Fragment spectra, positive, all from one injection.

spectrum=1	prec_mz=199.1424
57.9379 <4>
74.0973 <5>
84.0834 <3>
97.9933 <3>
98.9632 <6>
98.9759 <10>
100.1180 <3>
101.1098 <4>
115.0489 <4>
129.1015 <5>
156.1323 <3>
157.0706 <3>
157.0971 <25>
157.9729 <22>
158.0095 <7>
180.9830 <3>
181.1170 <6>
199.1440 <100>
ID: By mass alone: 74.0973 C4H12N+. No formula scored well. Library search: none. RT = 3.0 min

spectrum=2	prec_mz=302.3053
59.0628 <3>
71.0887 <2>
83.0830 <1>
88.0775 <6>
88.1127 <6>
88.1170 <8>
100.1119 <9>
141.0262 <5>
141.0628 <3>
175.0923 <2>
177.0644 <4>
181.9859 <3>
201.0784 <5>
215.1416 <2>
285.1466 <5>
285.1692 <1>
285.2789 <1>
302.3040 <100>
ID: The ion is C18H40NO2+. RT = 3.1 min

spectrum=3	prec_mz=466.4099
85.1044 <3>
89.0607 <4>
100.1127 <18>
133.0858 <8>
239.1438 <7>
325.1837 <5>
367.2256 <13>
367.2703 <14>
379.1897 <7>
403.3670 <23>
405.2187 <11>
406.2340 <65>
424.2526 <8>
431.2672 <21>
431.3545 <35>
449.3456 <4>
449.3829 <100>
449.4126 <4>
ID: The ion is C25H56NO6+. This scan alone may not settle the call. RT = 3.1 min

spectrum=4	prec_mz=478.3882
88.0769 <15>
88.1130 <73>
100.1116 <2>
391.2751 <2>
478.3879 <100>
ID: The ion is C29H52NO4+. This scan alone may not settle the call. RT = 3.0 min.
Fragment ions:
- 88.1130 C5H14N+
- 478.3879 C29H52NO4+ precursor

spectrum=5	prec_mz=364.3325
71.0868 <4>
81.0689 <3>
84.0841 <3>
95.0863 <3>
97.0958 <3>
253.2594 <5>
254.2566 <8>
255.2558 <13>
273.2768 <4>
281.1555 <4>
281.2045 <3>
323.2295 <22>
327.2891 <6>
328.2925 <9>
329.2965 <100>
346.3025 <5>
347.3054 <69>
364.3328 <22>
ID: Neutral losses: NH3 to 347.3054, H2O + NH3 to 329.2965. Ranked ion formulas (unconfirmed): C22H42N3O+, score 0.95. If right, neutral C22H41N3O, [M+H]+. If C22H42N3O+: fragment formulas: 347.3054 C22H39N2O+, 329.2965 C22H37N2+. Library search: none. RT = 3.2 min

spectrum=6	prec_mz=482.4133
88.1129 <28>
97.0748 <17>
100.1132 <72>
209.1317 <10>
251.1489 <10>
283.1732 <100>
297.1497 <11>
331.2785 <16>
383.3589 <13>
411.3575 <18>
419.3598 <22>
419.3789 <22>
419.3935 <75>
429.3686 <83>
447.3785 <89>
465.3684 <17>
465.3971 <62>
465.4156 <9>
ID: Neutral losses: H2O + NH3 to 447.3785. By mass alone: 88.1129 C5H14N+. No formula scored well. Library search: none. RT = 2.9 min

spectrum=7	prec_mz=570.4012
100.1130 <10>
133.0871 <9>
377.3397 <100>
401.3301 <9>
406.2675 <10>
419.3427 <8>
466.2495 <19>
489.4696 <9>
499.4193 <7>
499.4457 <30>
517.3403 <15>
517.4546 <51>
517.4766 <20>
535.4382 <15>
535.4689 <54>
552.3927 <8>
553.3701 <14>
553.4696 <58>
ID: The ion is C31H56NO8+. This scan alone may not settle the call. RT = 3.1 min

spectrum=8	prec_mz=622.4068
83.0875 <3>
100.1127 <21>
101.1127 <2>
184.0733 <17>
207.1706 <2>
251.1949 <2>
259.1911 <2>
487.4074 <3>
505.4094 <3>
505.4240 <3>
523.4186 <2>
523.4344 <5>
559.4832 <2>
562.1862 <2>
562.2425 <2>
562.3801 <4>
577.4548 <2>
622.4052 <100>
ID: Best ion formula, uncertain: C31H61NO9P+. Class: Glycerophospholipids. This scan alone may not settle the call. RT = 2.9 min.
Fragment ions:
- 100.1127 C6H14N+
- 184.0733 C5H15NO4P+
- 259.1911 C14H27O4+
- 622.4052 C31H61NO9P+ precursor

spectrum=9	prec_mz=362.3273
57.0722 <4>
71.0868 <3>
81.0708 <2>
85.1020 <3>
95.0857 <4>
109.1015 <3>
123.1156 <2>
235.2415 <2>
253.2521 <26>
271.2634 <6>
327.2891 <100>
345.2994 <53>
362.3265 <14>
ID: Likely the lipid MG 17:0 (C20H40O4, [M+NH4]+). RT = 3.1 min.
Fragment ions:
- 253.2521 C17H33O+
- 271.2634 C17H35O2+ loss of C3H9NO2
- 327.2891 C20H39O3+ loss of H2O + NH3
- 345.2994 C20H41O4+ loss of NH3
- 362.3265 C20H44NO4+ precursor

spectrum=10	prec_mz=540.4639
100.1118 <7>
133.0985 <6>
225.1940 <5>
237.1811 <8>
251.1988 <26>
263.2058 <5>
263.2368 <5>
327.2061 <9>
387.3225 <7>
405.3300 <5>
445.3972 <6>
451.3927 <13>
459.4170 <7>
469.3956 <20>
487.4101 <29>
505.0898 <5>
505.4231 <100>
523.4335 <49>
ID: By mass alone: 100.1118 C6H14N+. Ranked ion formulas (unconfirmed): C32H62NO5+, score 0.50. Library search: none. RT = 2.9 min

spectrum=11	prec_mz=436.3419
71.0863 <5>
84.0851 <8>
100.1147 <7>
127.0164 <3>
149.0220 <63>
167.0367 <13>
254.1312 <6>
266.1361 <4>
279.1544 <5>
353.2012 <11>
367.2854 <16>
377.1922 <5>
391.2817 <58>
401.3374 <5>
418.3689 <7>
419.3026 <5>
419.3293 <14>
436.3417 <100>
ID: The ion is C26H46NO4+. This scan alone may not settle the call. RT = 3.2 min

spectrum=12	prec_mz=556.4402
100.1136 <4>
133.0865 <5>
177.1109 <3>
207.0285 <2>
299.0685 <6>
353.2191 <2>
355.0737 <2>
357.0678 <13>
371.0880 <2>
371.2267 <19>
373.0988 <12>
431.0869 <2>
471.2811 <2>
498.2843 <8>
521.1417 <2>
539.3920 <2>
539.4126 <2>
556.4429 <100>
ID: C28H62NO9+; most likely C28H58O9 as [M+NH4]+. No structure assigned. RT = 3.1 min

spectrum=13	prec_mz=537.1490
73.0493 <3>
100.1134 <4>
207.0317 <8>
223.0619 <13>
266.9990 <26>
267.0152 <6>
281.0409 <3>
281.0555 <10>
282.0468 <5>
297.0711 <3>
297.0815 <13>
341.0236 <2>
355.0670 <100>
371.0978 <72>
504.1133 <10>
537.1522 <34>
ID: Likely siloxane background ion. RT = 2.9 min

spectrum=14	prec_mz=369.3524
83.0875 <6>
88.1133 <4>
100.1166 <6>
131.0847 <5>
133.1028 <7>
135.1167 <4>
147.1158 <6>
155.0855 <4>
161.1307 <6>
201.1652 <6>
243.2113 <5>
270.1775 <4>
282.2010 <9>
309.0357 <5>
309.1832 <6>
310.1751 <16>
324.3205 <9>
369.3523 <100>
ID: The ion is C27H45+. This scan alone may not settle the call. RT = 3.0 min

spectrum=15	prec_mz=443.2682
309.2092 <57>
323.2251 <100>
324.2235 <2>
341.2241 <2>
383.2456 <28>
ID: Neutral losses: C2H4O2 to 383.2456. Ranked ion formulas (unconfirmed): C21H39N4O4S+, score 0.12. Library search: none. RT = 3.2 min

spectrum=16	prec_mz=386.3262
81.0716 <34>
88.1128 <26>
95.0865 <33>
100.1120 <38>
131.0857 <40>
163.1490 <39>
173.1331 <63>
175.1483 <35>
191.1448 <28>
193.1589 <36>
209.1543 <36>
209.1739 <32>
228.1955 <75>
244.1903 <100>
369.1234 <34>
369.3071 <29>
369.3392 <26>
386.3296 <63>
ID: Ranked ion formulas (unconfirmed): C22H44NO4+, score 0.71. If right, neutral C22H43NO4, [M+H]+. If C22H44NO4+: peaks explained: 244.1903 C13H26NO3+, 228.1955 C13H26NO2+, 209.1543 C13H21O2+, 193.1589 C13H21O+, 175.1483 C13H19+, 173.1331 C13H17+, 163.1490 C12H19+, 131.0857 C10H11+, 100.1120 C6H14N+, 95.0865 C7H11+, 88.1128 C5H14N+. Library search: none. RT = 3.0 min

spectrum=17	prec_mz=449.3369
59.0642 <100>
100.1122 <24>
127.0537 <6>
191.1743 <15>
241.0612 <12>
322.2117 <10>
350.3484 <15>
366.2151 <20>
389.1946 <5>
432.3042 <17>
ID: By mass alone: 127.0537 C10H7+, 100.1122 C6H14N+. No formula scored well. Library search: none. RT = 3.0 min

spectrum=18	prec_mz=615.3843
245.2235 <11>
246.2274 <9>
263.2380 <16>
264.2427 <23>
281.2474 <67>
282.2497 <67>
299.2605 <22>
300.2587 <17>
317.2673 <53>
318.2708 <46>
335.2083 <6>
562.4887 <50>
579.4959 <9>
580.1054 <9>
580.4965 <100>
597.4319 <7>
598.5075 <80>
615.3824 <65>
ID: Best ion formula, uncertain: C34H56NaO8+. This ion alone may not settle the call. RT = 3.1 min

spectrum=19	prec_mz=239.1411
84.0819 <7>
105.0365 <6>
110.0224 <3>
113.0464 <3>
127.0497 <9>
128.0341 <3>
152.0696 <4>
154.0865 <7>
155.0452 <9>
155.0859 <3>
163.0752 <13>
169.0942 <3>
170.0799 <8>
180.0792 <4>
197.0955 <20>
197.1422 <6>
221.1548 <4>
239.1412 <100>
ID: Neutral losses: C3H6 to 197.0955. By mass alone: 154.0865 C8H12NO2+. No formula scored well. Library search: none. RT = 3.0 min

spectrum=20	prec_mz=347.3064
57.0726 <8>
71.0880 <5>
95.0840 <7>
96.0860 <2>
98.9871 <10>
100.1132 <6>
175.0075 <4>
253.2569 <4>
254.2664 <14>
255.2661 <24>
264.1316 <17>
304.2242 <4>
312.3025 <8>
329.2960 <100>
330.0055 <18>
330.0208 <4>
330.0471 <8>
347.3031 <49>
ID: Neutral losses: H2O to 329.2960. Ranked ion formulas (unconfirmed): C22H39N2O+, score 0.43. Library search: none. RT = 3.2 min

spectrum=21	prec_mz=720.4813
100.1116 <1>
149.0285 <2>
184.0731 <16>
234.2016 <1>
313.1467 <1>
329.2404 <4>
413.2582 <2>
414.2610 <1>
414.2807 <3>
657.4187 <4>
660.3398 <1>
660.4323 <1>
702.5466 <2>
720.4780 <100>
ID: Tentatively the lipid PS 31:1 (C37H70NO10P, [M+H]+). This scan alone may not settle the call. RT = 3.2 min.
Fragment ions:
- 100.1116 C6H14N+
- 184.0731 C5H15NO4P+
- 414.2610 C18H41NO7P+
- 720.4780 C37H71NO10P+ precursor

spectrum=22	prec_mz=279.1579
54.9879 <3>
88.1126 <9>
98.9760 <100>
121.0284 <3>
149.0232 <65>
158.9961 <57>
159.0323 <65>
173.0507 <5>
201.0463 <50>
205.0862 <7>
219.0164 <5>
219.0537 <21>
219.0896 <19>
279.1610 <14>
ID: Likely calcium adduct ion: CaC10H27N2O4+. RT = 3.1 min

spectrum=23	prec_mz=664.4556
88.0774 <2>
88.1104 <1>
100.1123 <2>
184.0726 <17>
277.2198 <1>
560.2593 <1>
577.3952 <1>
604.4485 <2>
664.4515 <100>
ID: Best ion formula, uncertain: C34H67NO9P+. RT = 3.0 min.
Fragment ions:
- 100.1123 C6H14N+
- 184.0726 C5H15NO4P+
- 664.4515 C34H67NO9P+ precursor

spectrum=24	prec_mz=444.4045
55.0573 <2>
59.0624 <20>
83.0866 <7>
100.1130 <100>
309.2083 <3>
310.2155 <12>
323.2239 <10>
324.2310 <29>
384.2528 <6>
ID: By mass alone: 100.1130 C6H14N+. Ranked ion formulas (unconfirmed): C26H54NO4+, score 0.10. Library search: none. RT = 3.2 min

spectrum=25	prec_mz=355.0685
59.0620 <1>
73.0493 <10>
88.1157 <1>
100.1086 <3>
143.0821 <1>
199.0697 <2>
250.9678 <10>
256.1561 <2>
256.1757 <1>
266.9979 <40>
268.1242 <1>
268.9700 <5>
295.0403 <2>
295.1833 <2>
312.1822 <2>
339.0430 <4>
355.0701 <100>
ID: Likely siloxane background ion. RT = 2.9 min

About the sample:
Run type: pooled QC
Method: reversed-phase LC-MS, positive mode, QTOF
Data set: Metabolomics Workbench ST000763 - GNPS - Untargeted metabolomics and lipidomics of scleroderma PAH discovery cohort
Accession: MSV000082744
